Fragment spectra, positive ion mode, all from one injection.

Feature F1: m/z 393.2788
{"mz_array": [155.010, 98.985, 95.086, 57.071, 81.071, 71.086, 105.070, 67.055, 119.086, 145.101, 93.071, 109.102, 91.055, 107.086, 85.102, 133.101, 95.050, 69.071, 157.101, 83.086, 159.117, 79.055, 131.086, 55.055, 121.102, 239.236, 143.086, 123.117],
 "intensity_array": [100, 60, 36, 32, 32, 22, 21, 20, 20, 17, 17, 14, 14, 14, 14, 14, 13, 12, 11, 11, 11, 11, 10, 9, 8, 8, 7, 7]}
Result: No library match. No formula scored well. Small ions: 159.117 C12H15+, 157.101 C12H13+, 145.101 C11H13+, 143.086 C11H11+, 133.101 C10H13+, 131.086 C10H11+, 123.117 C9H15+, 121.102 C9H13+, 119.086 C9H11+, 109.102 C8H13+, 107.086 C8H11+, 105.070 C8H9+, 95.086 C7H11+, 95.050 C6H7O+, 93.071 C7H9+, 91.055 C7H7+, 85.102 C6H13+, 83.086 C6H11+, 81.071 C6H9+. Collision energy 27.5.

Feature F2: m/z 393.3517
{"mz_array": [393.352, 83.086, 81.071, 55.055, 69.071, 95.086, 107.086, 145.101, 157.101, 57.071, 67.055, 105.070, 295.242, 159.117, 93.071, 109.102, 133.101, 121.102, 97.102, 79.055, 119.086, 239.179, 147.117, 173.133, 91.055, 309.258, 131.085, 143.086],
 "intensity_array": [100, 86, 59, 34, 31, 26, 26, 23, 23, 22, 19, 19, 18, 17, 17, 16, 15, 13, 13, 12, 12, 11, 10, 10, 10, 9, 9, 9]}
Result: Best ion formula, uncertain: C29H45+. Collision energy 27.5.
Assigned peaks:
  m/z 55.055 C4H7+
  m/z 57.071 C4H9+
  m/z 67.055 C5H7+
  m/z 69.071 C5H9+
  m/z 79.055 C6H7+
  m/z 81.071 C6H9+
  m/z 83.086 C6H11+
  m/z 91.055 C7H7+
  m/z 93.071 C7H9+
  m/z 95.086 C7H11+
  m/z 97.102 C7H13+
  m/z 105.070 C8H9+
  m/z 107.086 C8H11+
  m/z 109.102 C8H13+
  m/z 119.086 C9H11+
  m/z 121.102 C9H13+
  m/z 131.085 C10H11+
  m/z 133.101 C10H13+
  m/z 143.086 C11H11+
  m/z 145.101 C11H13+
  m/z 147.117 C11H15+
  m/z 157.101 C12H13+
  m/z 159.117 C12H15+
  m/z 173.133 C13H17+
  m/z 295.242 C22H31+ (C7H14 lost)
  m/z 309.258 C23H33+ (C6H12 lost)
  m/z 393.352 C29H45+ (precursor)
Possible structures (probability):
  7alpha-Hydroxystigmasterol, CCC(C=CC(C)C1CCC2C3C(O)C=C4CC(O)CCC4(C)C3CCC12C)C(C)C as [M+H-2H2O]+ 8%
  CCC(C=CC(C)C1CCC2C3C=CC4=CC=CCC4(C)C3CCC12C)C(C)C as [M+H]+ 5%
  CCC(C=CC(C)C1CCC2C3CC=C4CC(O)CC(O)C4(C)C3CCC12C)C(C)C as [M+H-2H2O]+ 5%
  not listed 82%

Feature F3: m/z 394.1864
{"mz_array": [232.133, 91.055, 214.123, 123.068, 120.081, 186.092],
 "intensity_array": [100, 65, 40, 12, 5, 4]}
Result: Likely formula C20H27NO7 ([M+H]+, ion C20H28NO7+). Collision energy 27.5.
Assigned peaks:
  m/z 91.055 C7H7+
  m/z 120.081 C8H10N+
  m/z 123.068 C7H9NO+•
  m/z 186.092 C12H12NO+
  m/z 214.123 C14H16NO+
  m/z 232.133 C14H18NO2+

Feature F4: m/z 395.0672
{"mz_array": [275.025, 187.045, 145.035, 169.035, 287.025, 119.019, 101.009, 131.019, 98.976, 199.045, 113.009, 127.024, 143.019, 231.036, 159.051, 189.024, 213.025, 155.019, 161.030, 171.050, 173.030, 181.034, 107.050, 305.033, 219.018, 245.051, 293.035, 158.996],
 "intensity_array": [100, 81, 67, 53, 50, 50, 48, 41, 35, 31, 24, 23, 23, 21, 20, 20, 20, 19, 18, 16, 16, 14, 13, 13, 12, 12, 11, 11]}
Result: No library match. No formula scored well. Small ions: 107.050 C7H7O+. Collision energy 27.5.

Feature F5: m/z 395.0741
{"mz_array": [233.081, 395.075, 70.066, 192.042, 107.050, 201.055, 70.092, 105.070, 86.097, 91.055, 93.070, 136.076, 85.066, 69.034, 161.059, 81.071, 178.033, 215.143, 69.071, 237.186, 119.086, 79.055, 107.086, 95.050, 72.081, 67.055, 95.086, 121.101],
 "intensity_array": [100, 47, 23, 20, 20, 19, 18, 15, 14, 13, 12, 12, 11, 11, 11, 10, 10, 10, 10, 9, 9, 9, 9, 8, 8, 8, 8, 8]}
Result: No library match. No formula scored well. Small ions: 136.076 C8H10NO+, 121.101 C9H13+, 119.086 C9H11+, 107.086 C8H11+, 107.050 C7H7O+, 105.070 C8H9+, 95.086 C7H11+, 95.050 C6H7O+, 93.070 C7H9+, 91.055 C7H7+, 85.066 C5H9O+, 81.071 C6H9+, 79.055 C6H7+, 72.081 C4H10N+, 69.071 C5H9+, 69.034 C4H5O+, 67.055 C5H7+. Collision energy 27.5.

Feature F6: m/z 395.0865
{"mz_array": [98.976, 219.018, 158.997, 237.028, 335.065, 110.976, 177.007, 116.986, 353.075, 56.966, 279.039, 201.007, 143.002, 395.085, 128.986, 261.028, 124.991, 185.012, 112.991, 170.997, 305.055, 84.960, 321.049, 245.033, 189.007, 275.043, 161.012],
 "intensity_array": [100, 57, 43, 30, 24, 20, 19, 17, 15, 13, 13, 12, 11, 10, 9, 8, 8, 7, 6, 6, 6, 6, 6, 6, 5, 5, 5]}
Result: Probably not a sample metabolite as such: calcium adduct ion, CaC13H23O11+. Collision energy 27.5.

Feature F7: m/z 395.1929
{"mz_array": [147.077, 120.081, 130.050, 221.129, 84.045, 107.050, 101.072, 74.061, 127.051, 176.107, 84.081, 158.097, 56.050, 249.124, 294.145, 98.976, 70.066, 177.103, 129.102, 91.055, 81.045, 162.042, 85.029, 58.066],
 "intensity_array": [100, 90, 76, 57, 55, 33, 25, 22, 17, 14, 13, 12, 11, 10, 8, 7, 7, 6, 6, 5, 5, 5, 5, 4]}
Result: Tentatively Thr-Phe-Gln, CC(O)C(N)C(=O)NC(Cc1ccccc1)C(=O)NC(CCC(N)=O)C(=O)O or a related isomer (C18H26N4O6, [M+H]+). Class: Polypeptides. Collision energy 27.5.
Assigned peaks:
  m/z 56.050 C3H6N+
  m/z 58.066 C3H8N+
  m/z 70.066 C4H8N+
  m/z 74.061 C3H8NO+
  m/z 81.045 C4H5N2+
  m/z 84.045 C4H6NO+
  m/z 84.081 C5H10N+
  m/z 85.029 C4H5O2+
  m/z 91.055 C7H7+
  m/z 101.072 C4H9N2O+
  m/z 107.050 C7H7O+
  m/z 120.081 C8H10N+
  m/z 127.051 C5H7N2O2+
  m/z 129.102 C6H13N2O+
  m/z 130.050 C5H8NO3+
  m/z 147.077 C5H11N2O3+
  m/z 158.097 C11H12N+
  m/z 176.107 C11H14NO+
  m/z 177.103 C10H13N2O+
  m/z 221.129 C12H17N2O2+
  m/z 249.124 C13H17N2O3+
  m/z 294.145 C14H20N3O4+
Possible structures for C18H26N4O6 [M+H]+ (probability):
  Thr-Phe-Gln, CC(O)C(N)C(=O)NC(Cc1ccccc1)C(=O)NC(CCC(N)=O)C(=O)O 61%
  not listed 39%

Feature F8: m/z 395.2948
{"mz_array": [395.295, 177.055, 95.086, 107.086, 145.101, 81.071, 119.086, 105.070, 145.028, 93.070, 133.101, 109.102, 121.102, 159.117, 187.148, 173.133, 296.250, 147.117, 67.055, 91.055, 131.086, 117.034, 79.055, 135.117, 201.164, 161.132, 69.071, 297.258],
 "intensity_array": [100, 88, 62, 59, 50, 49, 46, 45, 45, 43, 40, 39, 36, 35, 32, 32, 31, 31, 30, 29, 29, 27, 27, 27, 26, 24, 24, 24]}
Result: Composition C27H39O2+; not identified further. Class: Steroids and steroid derivatives. Collision energy 27.5.
Assigned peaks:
  m/z 67.055 C5H7+
  m/z 69.071 C5H9+
  m/z 79.055 C6H7+
  m/z 81.071 C6H9+
  m/z 91.055 C7H7+
  m/z 93.070 C7H9+
  m/z 95.086 C7H11+
  m/z 105.070 C8H9+
  m/z 107.086 C8H11+
  m/z 109.102 C8H13+
  m/z 117.034 C8H5O+
  m/z 119.086 C9H11+
  m/z 121.102 C9H13+
  m/z 131.086 C10H11+
  m/z 133.101 C10H13+
  m/z 135.117 C10H15+
  m/z 145.028 C9H5O2+
  m/z 145.101 C11H13+
  m/z 147.117 C11H15+
  m/z 159.117 C12H15+
  m/z 161.132 C12H17+
  m/z 173.133 C13H17+
  m/z 187.148 C14H19+
  m/z 201.164 C15H21+
  m/z 296.250 C22H32+•
  m/z 297.258 C22H33+ (C5H6O2 lost)
  m/z 395.295 C27H39O2+ (precursor)

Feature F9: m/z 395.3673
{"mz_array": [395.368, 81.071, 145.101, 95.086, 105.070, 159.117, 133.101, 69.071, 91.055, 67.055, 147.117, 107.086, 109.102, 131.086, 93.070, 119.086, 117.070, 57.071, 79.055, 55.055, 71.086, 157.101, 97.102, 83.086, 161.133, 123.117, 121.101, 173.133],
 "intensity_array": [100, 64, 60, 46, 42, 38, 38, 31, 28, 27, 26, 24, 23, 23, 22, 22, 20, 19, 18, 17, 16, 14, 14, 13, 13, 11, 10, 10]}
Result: Likely formula C29H50O2 ([M+H-2H2O]+, ion C29H47+). Class: Steroids and steroid derivatives. Collision energy 27.5.
Assigned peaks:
  m/z 55.055 C4H7+
  m/z 57.071 C4H9+
  m/z 67.055 C5H7+
  m/z 69.071 C5H9+
  m/z 71.086 C5H11+
  m/z 79.055 C6H7+
  m/z 81.071 C6H9+
  m/z 83.086 C6H11+
  m/z 91.055 C7H7+
  m/z 93.070 C7H9+
  m/z 95.086 C7H11+
  m/z 97.102 C7H13+
  m/z 105.070 C8H9+
  m/z 107.086 C8H11+
  m/z 109.102 C8H13+
  m/z 117.070 C9H9+
  m/z 119.086 C9H11+
  m/z 121.101 C9H13+
  m/z 123.117 C9H15+
  m/z 131.086 C10H11+
  m/z 133.101 C10H13+
  m/z 145.101 C11H13+
  m/z 147.117 C11H15+
  m/z 157.101 C12H13+
  m/z 159.117 C12H15+
  m/z 161.133 C12H17+
  m/z 173.133 C13H17+
  m/z 395.368 C29H47+ (precursor)

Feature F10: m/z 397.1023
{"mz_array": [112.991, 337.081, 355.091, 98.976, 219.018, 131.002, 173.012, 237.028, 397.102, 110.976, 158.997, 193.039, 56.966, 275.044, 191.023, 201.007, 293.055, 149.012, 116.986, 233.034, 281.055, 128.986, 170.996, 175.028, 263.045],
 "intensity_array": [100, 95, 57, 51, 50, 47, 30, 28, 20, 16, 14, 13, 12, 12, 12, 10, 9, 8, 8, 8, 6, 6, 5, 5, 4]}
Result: Probably not a sample metabolite as such: calcium adduct ion, CaC13H25O11+. Collision energy 27.5.

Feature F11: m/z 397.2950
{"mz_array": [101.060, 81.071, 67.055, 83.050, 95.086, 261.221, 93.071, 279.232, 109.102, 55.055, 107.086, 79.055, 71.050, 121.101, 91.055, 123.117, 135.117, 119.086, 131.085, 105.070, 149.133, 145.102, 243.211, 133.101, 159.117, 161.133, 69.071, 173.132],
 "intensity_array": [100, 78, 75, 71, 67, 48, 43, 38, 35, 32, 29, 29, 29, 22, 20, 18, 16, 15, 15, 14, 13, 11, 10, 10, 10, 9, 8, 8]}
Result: Tentatively CCC=CCC=CCC=CCCCCCCCC(=O)OCC(CO)(CO)CO or a related isomer (C23H40O5, [M+H]+). Class: Fatty Acyls. Collision energy 27.5.
Assigned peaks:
  m/z 55.055 C4H7+
  m/z 67.055 C5H7+
  m/z 69.071 C5H9+
  m/z 71.050 C4H7O+
  m/z 79.055 C6H7+
  m/z 81.071 C6H9+
  m/z 83.050 C5H7O+
  m/z 91.055 C7H7+
  m/z 93.071 C7H9+
  m/z 95.086 C7H11+
  m/z 101.060 C5H9O2+
  m/z 105.070 C8H9+
  m/z 107.086 C8H11+
  m/z 109.102 C8H13+
  m/z 119.086 C9H11+
  m/z 121.101 C9H13+
  m/z 123.117 C9H15+
  m/z 131.085 C10H11+
  m/z 133.101 C10H13+
  m/z 135.117 C10H15+
  m/z 145.102 C11H13+
  m/z 149.133 C11H17+
  m/z 159.117 C12H15+
  m/z 161.133 C12H17+
  m/z 173.132 C13H17+
  m/z 261.221 C18H29O+
  m/z 279.232 C18H31O2+
Possible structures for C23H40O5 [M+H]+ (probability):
  CCC=CCC=CCC=CCCCCCCCC(=O)OCC(CO)(CO)CO 33%
  not listed 67%

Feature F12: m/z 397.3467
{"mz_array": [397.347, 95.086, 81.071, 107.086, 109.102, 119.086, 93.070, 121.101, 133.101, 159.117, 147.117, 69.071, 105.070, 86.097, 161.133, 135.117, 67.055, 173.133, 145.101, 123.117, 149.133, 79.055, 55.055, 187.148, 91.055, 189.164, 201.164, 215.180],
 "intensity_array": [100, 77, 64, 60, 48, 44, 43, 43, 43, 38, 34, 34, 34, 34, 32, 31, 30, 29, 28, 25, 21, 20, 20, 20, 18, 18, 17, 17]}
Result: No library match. No formula scored well. Small ions: 173.133 C13H17+, 161.133 C12H17+, 159.117 C12H15+, 149.133 C11H17+, 147.117 C11H15+, 145.101 C11H13+, 135.117 C10H15+, 133.101 C10H13+, 123.117 C9H15+, 121.101 C9H13+, 119.086 C9H11+, 109.102 C8H13+, 107.086 C8H11+, 105.070 C8H9+, 95.086 C7H11+, 93.070 C7H9+, 91.055 C7H7+, 86.097 C5H12N+, 81.071 C6H9+, 79.055 C6H7+. Collision energy 27.5.

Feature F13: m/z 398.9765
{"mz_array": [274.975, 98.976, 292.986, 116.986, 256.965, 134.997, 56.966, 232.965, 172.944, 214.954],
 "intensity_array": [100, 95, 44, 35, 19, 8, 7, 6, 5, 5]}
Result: Reads as inorganic or metal-containing ion. Collision energy 27.5.

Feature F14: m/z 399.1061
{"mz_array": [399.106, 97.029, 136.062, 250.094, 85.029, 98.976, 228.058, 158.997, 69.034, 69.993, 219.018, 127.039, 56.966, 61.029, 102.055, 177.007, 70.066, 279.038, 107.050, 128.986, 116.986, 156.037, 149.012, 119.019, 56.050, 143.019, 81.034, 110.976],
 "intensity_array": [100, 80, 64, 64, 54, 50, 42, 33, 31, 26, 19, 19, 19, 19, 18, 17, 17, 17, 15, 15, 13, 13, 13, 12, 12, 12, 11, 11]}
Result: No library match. No formula scored well. Small ions: 136.062 C5H6N5+, 127.039 C6H7O3+, 107.050 C7H7O+, 102.055 C4H8NO2+, 97.029 C5H5O2+, 85.029 C4H5O2+, 81.034 C5H5O+. Collision energy 27.5.

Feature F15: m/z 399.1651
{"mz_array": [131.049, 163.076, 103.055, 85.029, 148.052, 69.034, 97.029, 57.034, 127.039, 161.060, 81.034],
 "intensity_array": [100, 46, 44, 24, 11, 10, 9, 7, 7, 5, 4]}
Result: Tentatively COc1cc(C=CCO)ccc1OC(CO)COC1OC(CO)C(O)C(O)C1O or a related isomer (C19H28O10, [M+H-H2O]+). Collision energy 27.5.
Assigned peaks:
  m/z 57.034 C3H5O+
  m/z 69.034 C4H5O+
  m/z 81.034 C5H5O+
  m/z 85.029 C4H5O2+
  m/z 97.029 C5H5O2+
  m/z 103.055 C8H7+
  m/z 127.039 C6H7O3+
  m/z 131.049 C9H7O+
  m/z 148.052 C9H8O2+•
  m/z 161.060 C10H9O2+
  m/z 163.076 C10H11O2+
Possible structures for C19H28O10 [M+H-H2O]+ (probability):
  COc1cc(C=CCO)ccc1OC(CO)COC1OC(CO)C(O)C(O)C1O 14%
  COc1cc(C=CCOC(CO)COC2OC(CO)C(O)C(O)C2O)ccc1O 4%
  not listed 82%

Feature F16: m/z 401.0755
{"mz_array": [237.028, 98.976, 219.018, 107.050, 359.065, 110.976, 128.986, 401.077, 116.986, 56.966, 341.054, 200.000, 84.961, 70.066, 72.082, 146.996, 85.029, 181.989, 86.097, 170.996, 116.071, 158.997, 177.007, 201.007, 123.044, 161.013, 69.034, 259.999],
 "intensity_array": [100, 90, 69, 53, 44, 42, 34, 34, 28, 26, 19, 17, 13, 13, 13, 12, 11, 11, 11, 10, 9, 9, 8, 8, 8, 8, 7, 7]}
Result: Probably not a sample metabolite as such: calcium adduct ion, CaC15H21O10+. Collision energy 27.5.

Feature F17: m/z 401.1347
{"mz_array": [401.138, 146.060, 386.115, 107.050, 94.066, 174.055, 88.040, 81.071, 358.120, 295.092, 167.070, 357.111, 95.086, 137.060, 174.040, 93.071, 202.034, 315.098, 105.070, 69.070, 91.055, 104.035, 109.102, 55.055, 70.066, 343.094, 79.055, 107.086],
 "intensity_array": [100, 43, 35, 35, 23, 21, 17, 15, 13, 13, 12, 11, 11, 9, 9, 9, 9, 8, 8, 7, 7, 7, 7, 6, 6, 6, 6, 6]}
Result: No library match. No formula scored well. Small ions: 146.060 C9H8NO+, 109.102 C8H13+, 107.086 C8H11+, 107.050 C7H7O+, 105.070 C8H9+, 104.035 C3H6NO3+, 95.086 C7H11+, 94.066 C6H8N+, 93.071 C7H9+, 91.055 C7H7+, 88.040 C3H6NO2+, 79.055 C6H7+, 70.066 C4H8N+, 69.070 C5H9+. Collision energy 27.5.

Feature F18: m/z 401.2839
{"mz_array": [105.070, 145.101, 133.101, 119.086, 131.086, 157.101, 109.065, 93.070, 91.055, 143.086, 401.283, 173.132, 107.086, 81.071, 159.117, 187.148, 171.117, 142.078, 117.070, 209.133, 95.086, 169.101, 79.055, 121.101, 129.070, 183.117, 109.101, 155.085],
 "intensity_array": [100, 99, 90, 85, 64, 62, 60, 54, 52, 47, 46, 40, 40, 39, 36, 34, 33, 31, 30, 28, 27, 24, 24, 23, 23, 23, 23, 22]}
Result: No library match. Candidate ion formulas, none certain: C29H37O+, score 0.89; C21H41N2O3S+, score 0.11. If C29H37O+: fragment formulas: 209.133 C16H17+, 187.148 C14H19+, 183.117 C14H15+, 173.132 C13H17+, 171.117 C13H15+, 169.101 C13H13+, 159.117 C12H15+, 157.101 C12H13+, 155.085 C12H11+, 145.101 C11H13+, 143.086 C11H11+, 133.101 C10H13+, 131.086 C10H11+, 129.070 C10H9+, 121.101 C9H13+, 119.086 C9H11+, 117.070 C9H9+, 109.101 C8H13+, 109.065 C7H9O+, 107.086 C8H11+, 105.070 C8H9+, 95.086 C7H11+, 93.070 C7H9+, 91.055 C7H7+, 81.071 C6H9+, 79.055 C6H7+. Collision energy 27.5.

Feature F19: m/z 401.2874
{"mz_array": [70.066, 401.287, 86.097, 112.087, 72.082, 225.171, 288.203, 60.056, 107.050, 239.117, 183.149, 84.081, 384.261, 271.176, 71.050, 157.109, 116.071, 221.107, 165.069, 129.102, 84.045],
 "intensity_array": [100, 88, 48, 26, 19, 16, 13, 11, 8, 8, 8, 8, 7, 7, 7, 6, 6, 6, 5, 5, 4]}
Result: Tentatively Arg-Ile-Ile, CCC(C)C(NC(=O)C(NC(=O)C(N)CCCN=C(N)N)C(C)CC)C(=O)O or a related isomer (C18H36N6O4, [M+H]+). Collision energy 27.5.
Assigned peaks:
  m/z 70.066 C4H8N+
  m/z 71.050 C4H7O+
  m/z 72.082 C4H10N+
  m/z 84.045 C4H6NO+
  m/z 84.081 C5H10N+
  m/z 86.097 C5H12N+
  m/z 107.050 C7H7O+
  m/z 112.087 C5H10N3+
  m/z 116.071 C5H10NO2+
  m/z 129.102 C6H13N2O+
  m/z 157.109 C6H13N4O+
  m/z 183.149 C10H19N2O+
  m/z 225.171 C11H21N4O+
  m/z 271.176 C12H23N4O3+
  m/z 384.261 C18H34N5O4+ (NH3 lost)
  m/z 401.287 C18H37N6O4+ (precursor)
Possible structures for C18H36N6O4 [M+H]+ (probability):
  Arg-Ile-Ile, CCC(C)C(NC(=O)C(NC(=O)C(N)CCCN=C(N)N)C(C)CC)C(=O)O 10%
  Arg-Leu-Leu, CC(C)CC(NC(=O)C(CC(C)C)NC(=O)C(N)CCCN=C(N)N)C(=O)O 5%
  Arg-Leu-Ile, CCC(C)C(NC(=O)C(CC(C)C)NC(=O)C(N)CCCN=C(N)N)C(=O)O 4%
  not listed 81%

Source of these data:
Organism listed for the study: Bletilla striata
Mass spectrometer: Q Exactive
Title: Reference metabolome of Bletilla striata, several tissues, redundant spectra removed
